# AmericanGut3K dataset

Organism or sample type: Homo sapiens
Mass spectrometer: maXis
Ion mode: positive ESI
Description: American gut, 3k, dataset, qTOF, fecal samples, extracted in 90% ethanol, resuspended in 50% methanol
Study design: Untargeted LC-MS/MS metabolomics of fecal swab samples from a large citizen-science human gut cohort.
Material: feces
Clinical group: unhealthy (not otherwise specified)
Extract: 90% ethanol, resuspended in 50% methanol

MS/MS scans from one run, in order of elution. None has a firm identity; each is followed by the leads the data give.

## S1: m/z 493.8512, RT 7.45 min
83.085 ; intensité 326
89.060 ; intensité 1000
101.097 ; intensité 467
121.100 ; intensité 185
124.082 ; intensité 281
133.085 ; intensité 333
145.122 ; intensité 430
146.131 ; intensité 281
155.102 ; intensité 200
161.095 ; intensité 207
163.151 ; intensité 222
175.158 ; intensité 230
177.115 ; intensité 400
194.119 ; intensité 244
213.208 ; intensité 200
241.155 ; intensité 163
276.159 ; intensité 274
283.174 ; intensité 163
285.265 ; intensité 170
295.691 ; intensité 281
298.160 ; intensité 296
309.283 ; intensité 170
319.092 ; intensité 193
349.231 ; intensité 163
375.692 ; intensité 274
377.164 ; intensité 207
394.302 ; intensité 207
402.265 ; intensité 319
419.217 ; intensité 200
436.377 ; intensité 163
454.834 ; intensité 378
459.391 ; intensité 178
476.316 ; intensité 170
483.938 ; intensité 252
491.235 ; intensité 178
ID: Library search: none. No formula scored well. Low-mass fragments fit 145.122 C8H17O2+, 101.097 C6H13O+, 89.060 C4H9O2+, 83.085 C6H11+. Possible markers: 89.060 (polyethylene glycol unit).

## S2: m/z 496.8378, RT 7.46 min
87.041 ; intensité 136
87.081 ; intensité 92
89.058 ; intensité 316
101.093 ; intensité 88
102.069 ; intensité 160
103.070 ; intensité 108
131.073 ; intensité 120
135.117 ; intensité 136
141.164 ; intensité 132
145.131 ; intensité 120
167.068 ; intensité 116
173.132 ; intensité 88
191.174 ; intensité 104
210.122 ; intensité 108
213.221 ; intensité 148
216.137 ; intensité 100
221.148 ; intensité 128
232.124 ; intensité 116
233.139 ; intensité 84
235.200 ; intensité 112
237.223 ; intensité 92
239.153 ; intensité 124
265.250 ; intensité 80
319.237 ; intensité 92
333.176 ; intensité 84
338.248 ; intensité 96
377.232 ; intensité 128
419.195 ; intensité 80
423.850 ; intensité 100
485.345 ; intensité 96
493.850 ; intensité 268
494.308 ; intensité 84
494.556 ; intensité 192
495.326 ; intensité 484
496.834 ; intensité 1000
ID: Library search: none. No formula scored well. Low-mass fragments fit 173.132 C13H17+, 141.164 C10H21+, 135.117 C10H15+, 87.081 C5H11O+.

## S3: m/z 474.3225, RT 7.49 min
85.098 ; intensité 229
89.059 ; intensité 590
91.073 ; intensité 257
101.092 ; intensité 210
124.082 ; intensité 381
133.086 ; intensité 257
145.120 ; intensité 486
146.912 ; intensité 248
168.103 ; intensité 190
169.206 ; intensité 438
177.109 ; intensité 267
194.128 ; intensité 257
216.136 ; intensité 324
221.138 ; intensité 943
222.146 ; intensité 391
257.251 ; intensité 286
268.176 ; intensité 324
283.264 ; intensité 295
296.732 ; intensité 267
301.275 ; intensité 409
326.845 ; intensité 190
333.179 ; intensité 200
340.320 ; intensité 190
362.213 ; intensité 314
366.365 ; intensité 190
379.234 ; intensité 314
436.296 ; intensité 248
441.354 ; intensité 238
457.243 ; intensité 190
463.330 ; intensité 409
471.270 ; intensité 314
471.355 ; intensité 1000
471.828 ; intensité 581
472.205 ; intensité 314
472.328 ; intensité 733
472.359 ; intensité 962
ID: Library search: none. No formula scored well. Low-mass fragments fit 89.059 C4H9O2+. Possible markers: 89.059 (polyethylene glycol unit).

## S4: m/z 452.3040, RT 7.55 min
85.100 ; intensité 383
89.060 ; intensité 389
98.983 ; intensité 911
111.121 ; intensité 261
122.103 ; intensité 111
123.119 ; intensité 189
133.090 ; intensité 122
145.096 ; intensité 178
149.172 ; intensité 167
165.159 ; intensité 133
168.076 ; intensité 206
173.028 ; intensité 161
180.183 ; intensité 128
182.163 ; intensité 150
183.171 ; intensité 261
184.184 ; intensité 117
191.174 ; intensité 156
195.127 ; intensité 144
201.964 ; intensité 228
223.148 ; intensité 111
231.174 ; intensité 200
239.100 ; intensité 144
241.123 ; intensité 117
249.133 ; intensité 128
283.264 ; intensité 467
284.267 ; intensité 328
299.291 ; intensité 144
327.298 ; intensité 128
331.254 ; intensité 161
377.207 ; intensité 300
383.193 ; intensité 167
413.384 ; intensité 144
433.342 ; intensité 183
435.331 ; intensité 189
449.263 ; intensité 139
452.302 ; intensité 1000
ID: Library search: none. No formula scored well. Low-mass fragments fit 145.096 C6H13N2O2+, 89.060 C4H9O2+. Possible markers: 89.060 (polyethylene glycol unit).

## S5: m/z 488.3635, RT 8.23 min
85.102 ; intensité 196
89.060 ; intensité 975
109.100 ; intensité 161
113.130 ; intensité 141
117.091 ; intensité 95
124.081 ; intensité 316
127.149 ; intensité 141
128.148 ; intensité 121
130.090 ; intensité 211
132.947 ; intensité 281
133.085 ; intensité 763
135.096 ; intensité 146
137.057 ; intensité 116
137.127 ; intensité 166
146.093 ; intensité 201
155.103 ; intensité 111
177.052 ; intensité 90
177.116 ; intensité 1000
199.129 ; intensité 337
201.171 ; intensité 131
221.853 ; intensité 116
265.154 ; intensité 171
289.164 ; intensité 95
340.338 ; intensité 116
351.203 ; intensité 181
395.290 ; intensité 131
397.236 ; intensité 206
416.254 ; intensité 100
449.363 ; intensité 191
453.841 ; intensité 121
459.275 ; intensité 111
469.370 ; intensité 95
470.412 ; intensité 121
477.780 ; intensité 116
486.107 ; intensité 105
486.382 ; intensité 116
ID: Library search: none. No formula scored well. Low-mass fragments fit 89.060 C4H9O2+, 85.102 C6H13+. Possible markers: 89.060 (polyethylene glycol unit).
